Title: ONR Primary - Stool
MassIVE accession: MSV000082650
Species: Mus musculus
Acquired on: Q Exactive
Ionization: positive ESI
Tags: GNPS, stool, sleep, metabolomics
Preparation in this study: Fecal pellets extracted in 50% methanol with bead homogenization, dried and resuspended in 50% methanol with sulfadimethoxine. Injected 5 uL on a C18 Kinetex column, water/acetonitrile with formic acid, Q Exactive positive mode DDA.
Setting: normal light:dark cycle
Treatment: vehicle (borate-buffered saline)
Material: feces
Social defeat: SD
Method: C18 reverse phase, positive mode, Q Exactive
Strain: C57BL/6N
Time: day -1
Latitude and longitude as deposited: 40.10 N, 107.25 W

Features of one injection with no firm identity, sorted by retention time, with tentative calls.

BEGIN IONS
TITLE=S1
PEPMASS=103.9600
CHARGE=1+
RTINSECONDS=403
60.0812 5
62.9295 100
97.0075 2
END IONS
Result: Reads as inorganic or metal-containing ion. A better scan would help confirm this. Confidence 0.78.

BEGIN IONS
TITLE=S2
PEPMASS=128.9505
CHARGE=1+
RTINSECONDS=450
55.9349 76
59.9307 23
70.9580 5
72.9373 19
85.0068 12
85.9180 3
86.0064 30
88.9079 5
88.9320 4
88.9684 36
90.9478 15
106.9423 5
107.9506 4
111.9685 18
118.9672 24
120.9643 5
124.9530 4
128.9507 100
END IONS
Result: Reads as inorganic or metal-containing ion. Confidence 0.80.

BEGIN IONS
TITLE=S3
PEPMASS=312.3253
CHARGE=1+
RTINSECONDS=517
57.0702 6 C4H9+
103.1225 7
256.2637 32 C16H34NO+ (loss of C4H8)
312.3265 100 C20H42NO+ precursor
END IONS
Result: Likely formula C20H41NO ([M+H]+, ion C20H42NO+). Confidence 0.77.

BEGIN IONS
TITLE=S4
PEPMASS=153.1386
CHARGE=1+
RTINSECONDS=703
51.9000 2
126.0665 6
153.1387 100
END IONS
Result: Ion formula probably C9H17N2+. Another ion of the same compound would help confirm this.

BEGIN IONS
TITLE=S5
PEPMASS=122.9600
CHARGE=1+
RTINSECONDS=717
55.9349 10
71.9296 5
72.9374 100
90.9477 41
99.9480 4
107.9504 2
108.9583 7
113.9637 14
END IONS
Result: Reads as inorganic or metal-containing ion. Confidence 0.80.

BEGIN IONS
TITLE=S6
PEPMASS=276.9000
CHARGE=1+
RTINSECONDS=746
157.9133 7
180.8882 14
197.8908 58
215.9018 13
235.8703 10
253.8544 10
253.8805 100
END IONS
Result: Reads as inorganic or metal-containing ion. Confidence 0.80.
